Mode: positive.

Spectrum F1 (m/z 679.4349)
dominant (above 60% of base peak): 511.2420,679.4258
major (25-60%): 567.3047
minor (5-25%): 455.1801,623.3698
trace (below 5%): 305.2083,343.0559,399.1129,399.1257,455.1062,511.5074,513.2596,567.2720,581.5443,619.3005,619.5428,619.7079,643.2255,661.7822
Losses from the precursor: C4H8 to 623.3698. Tentative formulas, best first: C38H64O8P+ (score 0.10, explains 64%). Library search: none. Observed at 8.4 min.

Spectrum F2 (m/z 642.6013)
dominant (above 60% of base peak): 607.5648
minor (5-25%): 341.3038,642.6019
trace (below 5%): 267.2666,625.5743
Ion formula probably C39H80NO5+. Observed at 8.9 min.
Fragment ions: 341.3038 C21H41O3+ | 607.5648 C39H75O4+ (H2O + NH3 lost) | 642.6019 precursor

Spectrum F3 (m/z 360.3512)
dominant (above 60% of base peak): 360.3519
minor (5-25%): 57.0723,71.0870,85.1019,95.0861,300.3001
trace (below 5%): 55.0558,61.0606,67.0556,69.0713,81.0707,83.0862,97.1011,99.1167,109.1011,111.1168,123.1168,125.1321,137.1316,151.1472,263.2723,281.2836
Low-mass fragments fit 151.1472 C11H19+, 137.1316 C10H17+, 125.1321 C9H17+, 123.1168 C9H15+, 111.1168 C8H15+, 109.1011 C8H13+, 99.1167 C7H15+, 97.1011 C7H13+, 95.0861 C7H11+, 83.0862 C6H11+. Formula: undetermined. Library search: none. Observed at 9.2 min.

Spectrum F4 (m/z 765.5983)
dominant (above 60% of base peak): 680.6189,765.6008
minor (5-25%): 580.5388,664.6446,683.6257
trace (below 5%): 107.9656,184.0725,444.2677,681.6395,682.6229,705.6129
Ion formula probably C47H82NaO6+. This ion alone may not settle the call. Much of the strong signal is not assigned to this ion. Observed at 9.2 min.

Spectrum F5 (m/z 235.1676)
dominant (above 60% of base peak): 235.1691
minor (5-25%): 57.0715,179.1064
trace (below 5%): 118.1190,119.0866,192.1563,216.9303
Ion formula probably C15H23O2+. Observed at 9.4 min.
Ranked candidates for C15H22O2 [M+H]+: 3,5-Ditert-butyl-4-hydroxybenzaldehyde, CC(C)(C)c1cc(C=O)cc(C(C)(C)C)c1O, p=0.31 | other, p=0.69
Fragment ions: 179.1064 C11H15O2+ (C4H8 lost) | 235.1691 precursor

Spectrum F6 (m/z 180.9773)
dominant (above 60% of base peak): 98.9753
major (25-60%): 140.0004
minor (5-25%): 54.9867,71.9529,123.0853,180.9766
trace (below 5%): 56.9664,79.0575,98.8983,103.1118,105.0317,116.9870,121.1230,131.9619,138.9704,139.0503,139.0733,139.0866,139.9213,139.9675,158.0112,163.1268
Likely inorganic or metal-containing ion. Observed at 9.7 min.

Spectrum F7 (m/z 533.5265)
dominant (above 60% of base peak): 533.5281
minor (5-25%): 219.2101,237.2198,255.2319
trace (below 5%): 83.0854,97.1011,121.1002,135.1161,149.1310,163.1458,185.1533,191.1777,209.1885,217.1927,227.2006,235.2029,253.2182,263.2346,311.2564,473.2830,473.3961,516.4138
Ion formula probably C36H69O2+. Likely class: Fatty Acyls. Observed at 9.8 min.
Ranked candidates for C36H68O2 [M+H]+: [(Z)-icos-12-enyl] (Z)-hexadec-6-enoate, CCCCCCCC=CCCCCCCCCCCCOC(=O)CCCCC=CCCCCCCCCC, p=0.30 | other, p=0.70
Fragment ions: 83.0854 C6H11+ | 97.1011 C7H13+ | 121.1002 C9H13+ | 135.1161 C10H15+ | 149.1310 C11H17+ | 185.1533 C11H21O2+ | 191.1777 C14H23+ | 209.1885 C14H25O+ | 219.2101 C16H27+ | 227.2006 C14H27O2+ | 237.2198 C16H29O+ | 255.2319 C16H31O2+ | 263.2346 C18H31O+ | 533.5281 precursor

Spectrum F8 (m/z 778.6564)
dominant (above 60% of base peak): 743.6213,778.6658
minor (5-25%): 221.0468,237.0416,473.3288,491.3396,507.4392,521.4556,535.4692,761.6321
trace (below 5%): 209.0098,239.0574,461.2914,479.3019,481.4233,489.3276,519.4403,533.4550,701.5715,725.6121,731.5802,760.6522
Losses from the precursor: NH3 to 761.6321, H2O + NH3 to 743.6213. Formula: undetermined. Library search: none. Observed at 9.8 min.

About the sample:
This injection: run type: standard; material: lipid standards; method: QTOF positive mode
Dataset: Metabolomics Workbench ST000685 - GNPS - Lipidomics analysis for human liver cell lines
